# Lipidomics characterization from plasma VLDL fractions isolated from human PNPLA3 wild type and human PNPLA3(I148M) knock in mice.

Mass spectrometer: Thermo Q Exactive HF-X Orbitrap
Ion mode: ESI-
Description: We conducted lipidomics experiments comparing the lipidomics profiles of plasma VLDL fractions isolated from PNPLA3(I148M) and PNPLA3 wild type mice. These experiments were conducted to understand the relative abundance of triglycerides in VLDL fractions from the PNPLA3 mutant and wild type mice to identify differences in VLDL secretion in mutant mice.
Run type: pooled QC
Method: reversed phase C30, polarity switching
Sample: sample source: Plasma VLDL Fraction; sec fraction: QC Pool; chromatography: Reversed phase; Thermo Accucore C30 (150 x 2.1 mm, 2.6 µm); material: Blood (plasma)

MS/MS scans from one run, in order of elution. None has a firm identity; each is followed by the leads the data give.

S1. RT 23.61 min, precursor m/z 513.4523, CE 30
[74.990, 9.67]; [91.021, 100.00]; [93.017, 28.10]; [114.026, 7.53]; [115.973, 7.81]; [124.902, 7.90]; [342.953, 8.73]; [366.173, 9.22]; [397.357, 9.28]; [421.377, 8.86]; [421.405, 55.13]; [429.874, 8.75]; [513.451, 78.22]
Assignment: Tentative composition C31H61O5-. Another ion of the same compound would help confirm this. The spectrum may be mixed.

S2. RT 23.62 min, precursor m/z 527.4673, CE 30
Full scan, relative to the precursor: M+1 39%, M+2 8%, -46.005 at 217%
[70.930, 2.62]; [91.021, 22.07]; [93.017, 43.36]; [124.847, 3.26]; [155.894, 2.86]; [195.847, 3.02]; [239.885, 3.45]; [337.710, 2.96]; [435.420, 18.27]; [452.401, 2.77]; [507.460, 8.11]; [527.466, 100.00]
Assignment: Tentative composition C32H63O5-. Another ion of the same compound would help confirm this.

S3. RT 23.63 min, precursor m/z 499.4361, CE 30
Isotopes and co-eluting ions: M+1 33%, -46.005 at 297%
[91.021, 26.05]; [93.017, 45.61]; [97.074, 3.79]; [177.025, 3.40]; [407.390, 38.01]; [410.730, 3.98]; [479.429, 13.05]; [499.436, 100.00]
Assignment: Tentative composition C30H59O5-. Another ion of the same compound would help confirm this.

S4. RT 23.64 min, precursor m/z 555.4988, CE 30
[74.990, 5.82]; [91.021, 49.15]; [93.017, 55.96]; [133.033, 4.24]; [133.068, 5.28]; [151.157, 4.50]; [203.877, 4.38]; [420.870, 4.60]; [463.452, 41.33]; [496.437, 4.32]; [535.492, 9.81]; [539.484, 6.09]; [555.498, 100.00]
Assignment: Tentative composition C34H67O5-. Another ion of the same compound would help confirm this. The spectrum may be mixed.

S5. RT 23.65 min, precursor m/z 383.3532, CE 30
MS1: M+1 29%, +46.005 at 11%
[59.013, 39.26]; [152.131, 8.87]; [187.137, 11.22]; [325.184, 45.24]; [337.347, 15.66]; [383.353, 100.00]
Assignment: Composition C24H47O3-; not identified further. A better scan would help confirm this.

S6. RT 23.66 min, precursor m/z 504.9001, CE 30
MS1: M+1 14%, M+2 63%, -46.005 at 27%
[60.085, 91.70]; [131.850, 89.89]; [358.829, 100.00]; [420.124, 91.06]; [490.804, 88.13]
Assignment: Reads as inorganic or metal-containing ion. Confidence 0.65.

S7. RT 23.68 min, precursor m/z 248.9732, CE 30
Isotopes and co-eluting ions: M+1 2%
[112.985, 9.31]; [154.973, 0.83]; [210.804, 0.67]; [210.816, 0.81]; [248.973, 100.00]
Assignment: Reads as inorganic or metal-containing ion. Confidence 0.65.

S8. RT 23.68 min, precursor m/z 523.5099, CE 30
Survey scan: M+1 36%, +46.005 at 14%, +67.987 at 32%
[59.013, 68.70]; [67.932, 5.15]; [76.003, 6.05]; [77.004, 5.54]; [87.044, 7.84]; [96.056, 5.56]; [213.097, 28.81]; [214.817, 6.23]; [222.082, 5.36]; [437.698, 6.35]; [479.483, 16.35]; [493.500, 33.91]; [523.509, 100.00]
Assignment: Composition C34H67O3-; not identified further.

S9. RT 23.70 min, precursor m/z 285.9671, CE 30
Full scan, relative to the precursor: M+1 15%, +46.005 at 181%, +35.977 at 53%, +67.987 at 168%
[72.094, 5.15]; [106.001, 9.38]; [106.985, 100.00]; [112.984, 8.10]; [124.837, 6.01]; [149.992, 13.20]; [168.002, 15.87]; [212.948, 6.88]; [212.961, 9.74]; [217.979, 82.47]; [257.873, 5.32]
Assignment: Reads as inorganic or metal-containing ion. Confidence 0.80.

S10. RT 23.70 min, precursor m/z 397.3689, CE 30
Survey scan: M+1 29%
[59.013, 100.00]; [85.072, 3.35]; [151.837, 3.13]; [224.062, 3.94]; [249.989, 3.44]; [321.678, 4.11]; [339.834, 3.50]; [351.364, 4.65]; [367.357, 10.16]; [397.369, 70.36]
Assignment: Composition C25H49O3-; not identified further.

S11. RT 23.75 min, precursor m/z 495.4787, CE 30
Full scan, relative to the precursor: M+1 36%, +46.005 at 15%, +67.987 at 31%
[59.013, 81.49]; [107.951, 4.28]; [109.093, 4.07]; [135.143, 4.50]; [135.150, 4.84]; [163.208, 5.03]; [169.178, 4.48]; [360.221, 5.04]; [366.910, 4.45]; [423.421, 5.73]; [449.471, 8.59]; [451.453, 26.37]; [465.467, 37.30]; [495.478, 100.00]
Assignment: Neutral losses: CH2O to 465.467, CH2O2 to 449.471.

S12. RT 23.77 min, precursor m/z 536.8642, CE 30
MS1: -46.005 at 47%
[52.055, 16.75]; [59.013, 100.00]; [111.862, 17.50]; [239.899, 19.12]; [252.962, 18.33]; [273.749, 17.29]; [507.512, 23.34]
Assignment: Reads as inorganic or metal-containing ion. Confidence 0.65.

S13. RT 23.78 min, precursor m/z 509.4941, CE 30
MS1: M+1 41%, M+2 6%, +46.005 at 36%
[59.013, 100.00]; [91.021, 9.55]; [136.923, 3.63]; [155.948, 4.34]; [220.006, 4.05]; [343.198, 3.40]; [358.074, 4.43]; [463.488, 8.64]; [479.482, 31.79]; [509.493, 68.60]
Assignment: Tentative composition C33H65O3-.

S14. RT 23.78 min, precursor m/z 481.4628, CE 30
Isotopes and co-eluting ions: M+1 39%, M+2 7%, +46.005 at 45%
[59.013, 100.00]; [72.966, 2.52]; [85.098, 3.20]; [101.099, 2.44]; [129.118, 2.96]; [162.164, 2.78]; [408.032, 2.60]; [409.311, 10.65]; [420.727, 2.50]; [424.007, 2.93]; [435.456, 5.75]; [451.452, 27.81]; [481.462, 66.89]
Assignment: Composition C31H61O3-; not identified further.

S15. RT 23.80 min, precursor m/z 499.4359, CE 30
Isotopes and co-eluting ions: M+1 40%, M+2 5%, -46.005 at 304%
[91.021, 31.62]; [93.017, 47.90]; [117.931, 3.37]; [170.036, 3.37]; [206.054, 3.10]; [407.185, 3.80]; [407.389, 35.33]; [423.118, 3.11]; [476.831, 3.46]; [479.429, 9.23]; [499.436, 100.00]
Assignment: Tentative composition C30H59O5-. Another ion of the same compound would help confirm this.

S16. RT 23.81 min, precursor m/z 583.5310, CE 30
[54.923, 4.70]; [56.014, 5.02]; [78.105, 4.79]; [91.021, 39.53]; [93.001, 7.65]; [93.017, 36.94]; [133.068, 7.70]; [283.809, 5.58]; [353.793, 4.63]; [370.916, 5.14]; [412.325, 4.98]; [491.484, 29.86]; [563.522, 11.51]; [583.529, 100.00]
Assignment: Tentative composition C36H71O5-. Another ion of the same compound would help confirm this. The spectrum may be mixed.

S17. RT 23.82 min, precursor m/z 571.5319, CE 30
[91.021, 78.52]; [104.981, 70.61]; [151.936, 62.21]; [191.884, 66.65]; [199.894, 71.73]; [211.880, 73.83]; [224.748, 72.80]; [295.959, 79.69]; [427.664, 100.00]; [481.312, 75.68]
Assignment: Reads as inorganic or metal-containing ion. Confidence 0.65. The spectrum may be mixed.

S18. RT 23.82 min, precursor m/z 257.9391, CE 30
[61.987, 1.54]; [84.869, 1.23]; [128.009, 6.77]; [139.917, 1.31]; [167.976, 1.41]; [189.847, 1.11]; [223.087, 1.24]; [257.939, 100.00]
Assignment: Reads as inorganic or metal-containing ion. Confidence 0.65.

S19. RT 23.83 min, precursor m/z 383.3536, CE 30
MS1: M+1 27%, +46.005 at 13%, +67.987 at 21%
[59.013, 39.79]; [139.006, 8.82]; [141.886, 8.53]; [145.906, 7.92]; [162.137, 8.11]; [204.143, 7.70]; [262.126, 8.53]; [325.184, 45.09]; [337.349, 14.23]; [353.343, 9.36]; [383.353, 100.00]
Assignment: Composition C24H47O3-; not identified further.

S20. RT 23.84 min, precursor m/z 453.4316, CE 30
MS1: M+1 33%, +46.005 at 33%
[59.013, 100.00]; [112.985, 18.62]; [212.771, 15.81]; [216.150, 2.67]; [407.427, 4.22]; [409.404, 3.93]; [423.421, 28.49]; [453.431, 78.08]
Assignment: Composition C29H57O3-; not identified further.

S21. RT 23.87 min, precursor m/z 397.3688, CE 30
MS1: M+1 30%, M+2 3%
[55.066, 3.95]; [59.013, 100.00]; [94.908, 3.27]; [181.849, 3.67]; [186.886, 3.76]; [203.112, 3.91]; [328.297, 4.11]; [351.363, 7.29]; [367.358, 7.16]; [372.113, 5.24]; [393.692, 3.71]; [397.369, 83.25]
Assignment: Composition C25H49O3-; not identified further.

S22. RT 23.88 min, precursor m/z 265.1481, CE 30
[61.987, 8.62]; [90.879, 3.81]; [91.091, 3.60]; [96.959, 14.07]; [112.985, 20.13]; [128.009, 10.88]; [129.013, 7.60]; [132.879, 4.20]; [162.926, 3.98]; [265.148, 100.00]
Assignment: Composition C12H25O4S-; not identified further. The spectrum may be mixed.
